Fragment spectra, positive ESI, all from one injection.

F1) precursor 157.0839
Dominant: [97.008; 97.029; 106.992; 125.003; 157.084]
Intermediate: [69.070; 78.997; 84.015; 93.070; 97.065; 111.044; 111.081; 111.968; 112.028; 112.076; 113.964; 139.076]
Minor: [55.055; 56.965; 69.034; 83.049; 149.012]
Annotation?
Ion formula probably C6H14NaO3+. Much of the strong signal is not assigned to this ion. Observed at 43 s.

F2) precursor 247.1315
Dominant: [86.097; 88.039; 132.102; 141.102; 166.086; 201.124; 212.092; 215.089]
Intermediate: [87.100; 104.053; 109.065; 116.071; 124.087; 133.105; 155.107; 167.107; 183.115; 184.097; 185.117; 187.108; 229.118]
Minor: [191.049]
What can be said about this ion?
Neutral losses: CH2O2 + H2O to 183.115. By mass alone: 86.097 C5H12N+. Possible markers: 86.097 (leucine or isoleucine immonium). Observed at 45 s.

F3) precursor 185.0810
Dominant: [55.018 [C3H3O+]; 79.055 [C6H7+]; 84.960; 85.029 [C4H5O2+]; 93.070 [C7H9+]; 97.065 [C6H9O+]; 109.065 [C7H9O+]; 121.065 [C8H9O+]; 125.060 [C7H9O2+]; 125.107; 126.055; 126.091; 139.075 [C8H11O2+]; 149.060 [C9H9O2+]]
Intermediate: [85.065 [C5H9O+]; 98.060; 107.049 [C7H7O+]; 107.086 [C8H11+]; 113.096 [C7H13O+]; 125.096; 167.070 [C9H11O3+]; 167.107]
Annotation?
Composition C9H13O4+; not identified further. Observed at 47 s.

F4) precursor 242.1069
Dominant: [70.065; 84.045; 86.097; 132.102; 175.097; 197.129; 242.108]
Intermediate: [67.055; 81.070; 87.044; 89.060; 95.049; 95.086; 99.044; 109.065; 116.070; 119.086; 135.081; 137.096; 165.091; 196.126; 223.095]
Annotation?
By mass alone: 119.086 C9H11+, 95.086 C7H11+, 89.060 C4H9O2+, 86.097 C5H12N+, 84.045 C4H6NO+, 81.070 C6H9+, 70.065 C4H8N+, 67.055 C5H7+. Possible markers: 89.060 (polyethylene glycol unit), 86.097 (leucine or isoleucine immonium), 84.045 (glutamate or glutamine fragment). Observed at 46 s.

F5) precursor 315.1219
Dominant: [149.060 [C9H9O2+ (*CCOC(=O)c1ccccc1)]]
Intermediate: [105.034 [C7H5O+ benzoyl]; 150.063; 171.065 [C8H11O4+]]
Which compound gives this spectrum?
Likely Diethylene glycol dibenzoate, O=C(OCCOCCOC(=O)c1ccccc1)c1ccccc1 (C18H18O5, [M+H]+). Observed at 43 s.
Structure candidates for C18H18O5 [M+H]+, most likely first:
  Diethylene glycol dibenzoate, O=C(OCCOCCOC(=O)c1ccccc1)c1ccccc1 0.82
  not listed 0.18

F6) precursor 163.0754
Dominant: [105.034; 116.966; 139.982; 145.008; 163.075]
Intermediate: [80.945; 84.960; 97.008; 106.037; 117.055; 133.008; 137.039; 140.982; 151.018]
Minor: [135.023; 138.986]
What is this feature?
Composition C10H11O2+; not identified further. Observed at 47 s.

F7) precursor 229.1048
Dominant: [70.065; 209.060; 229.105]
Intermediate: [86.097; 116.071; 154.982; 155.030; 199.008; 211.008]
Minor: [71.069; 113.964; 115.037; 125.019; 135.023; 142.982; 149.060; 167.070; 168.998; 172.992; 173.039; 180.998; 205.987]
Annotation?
By mass alone: 86.097 C5H12N+, 70.065 C4H8N+. Possible markers: 86.097 (leucine or isoleucine immonium), 70.065 (proline immonium). Observed at 44 s.

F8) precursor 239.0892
Dominant: [89.060 [C4H9O2+]; 195.123; 239.089 [C10H16NaO5+ (precursor)]]
Intermediate: [59.050 [C3H7O+]; 73.029 [C3H5O2+]; 105.034 [C7H5O+]; 115.075 [C6H11O2+]; 133.086 [C6H13O3+]; 163.075 [C10H11O2+]; 177.992]
Minor: [71.049 [C4H7O+]; 87.044 [C4H7O2+]; 107.070 [C4H11O3+]; 120.081; 149.961; 151.096 [C6H15O4+]; 151.977; 163.977; 177.112; 179.068 [C8H12NaO3+]; 181.047 [C7H10NaO4+]; 221.078 [C10H14NaO4+]]
What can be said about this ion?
Ion formula probably C10H16NaO5+. A better scan would help confirm this. Observed at 44 s.

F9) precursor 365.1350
Dominant: [167.070 [C9H11O3+]; 365.138 [C20H22NaO5+ (precursor)]]
Intermediate: [138.055; 168.074; 200.071; 281.149]
What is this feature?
Ion formula probably C20H22NaO5+. This ion alone may not settle the call. Observed at 45 s.

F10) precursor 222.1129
Dominant: [58.066 [C3H8N+]; 73.029 [C3H5O2+]; 119.049 [C8H7O+]; 141.091 [C8H13O2+]; 149.012; 176.107 [C11H14NO+]; 178.123 [C11H16NO+]; 222.113 [C12H16NO3+ (precursor)]]
Intermediate: [89.060; 90.977; 91.054 [C7H7+]; 97.065 [C6H9O+]; 105.033 [C7H5O+]; 120.081 [C8H10N+]; 131.002; 149.024 [C8H5O3+]; 158.096 [C11H12N+]; 159.102; 163.039 [C9H7O3+]; 177.111; 186.084; 203.065]
What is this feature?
Likely formula C12H15NO3 ([M+H]+, ion C12H16NO3+). Observed at 45 s.

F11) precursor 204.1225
Dominant: [60.045 [C2H6NO+]; 81.070 [C6H9+]; 84.045 [C4H6NO+]; 85.029 [C4H5O2+]; 86.097 [C5H12N+]; 97.065 [C6H9O+]; 109.065 [C7H9O+]; 113.964; 121.065 [C8H9O+]; 126.055 [C6H8NO2+]; 127.075 [C7H11O2+]; 132.102 [C6H14NO2+]; 138.055 [C7H8NO2+]; 139.075 [C8H11O2+]; 141.091 [C8H13O2+]; 163.018; 163.940; 167.071; 168.054; 169.086 [C9H13O3+]; 181.029; 185.081]
Best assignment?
Ion formula probably C9H18NO4+. Observed at 46 s.

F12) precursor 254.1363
Dominant: [195.063 [C8H12NaO4+]]
Intermediate: [87.044 [C4H7O2+]; 89.060 [C4H9O2+]; 107.011 [C4H4NaO2+]; 161.030; 196.066; 254.137 [C11H21NNaO4+ (precursor)]]
Annotation?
Ion formula probably C11H21NNaO4+. Observed at 44 s.

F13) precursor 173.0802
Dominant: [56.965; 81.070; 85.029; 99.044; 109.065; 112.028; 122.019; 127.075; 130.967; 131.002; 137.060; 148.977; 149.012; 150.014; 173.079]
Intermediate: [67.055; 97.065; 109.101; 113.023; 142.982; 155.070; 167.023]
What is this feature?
Neutral losses: H2O to 155.070, 2 H2O to 137.060, CH2O2 to 127.075, CH2O2 + H2O to 109.065. By mass alone: 113.023 C5H5O3+, 85.029 C4H5O2+, 81.070 C6H9+, 67.055 C5H7+. Observed at 46 s.

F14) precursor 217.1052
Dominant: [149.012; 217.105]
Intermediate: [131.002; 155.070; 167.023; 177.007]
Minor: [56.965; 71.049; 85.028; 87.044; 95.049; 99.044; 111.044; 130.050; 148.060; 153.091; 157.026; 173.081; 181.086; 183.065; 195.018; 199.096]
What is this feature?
Ion formula probably C9H14N4NaO+. A better scan would help confirm this. Observed at 45 s.

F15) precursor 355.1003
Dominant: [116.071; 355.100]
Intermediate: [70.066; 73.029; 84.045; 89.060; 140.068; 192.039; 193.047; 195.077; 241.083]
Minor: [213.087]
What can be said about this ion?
By mass alone: 116.071 C5H10NO2+, 89.060 C4H9O2+, 84.045 C4H6NO+, 73.029 C3H5O2+, 70.066 C4H8N+. Possible markers: 84.045 (glutamate or glutamine fragment). Observed at 43 s.

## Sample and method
Organism: Homo sapiens
Mass spectrometer: Q Exactive
Material: feces
Method: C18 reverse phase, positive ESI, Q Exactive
Extract: ethanol-water (9:1)
Time: day 3
Accession: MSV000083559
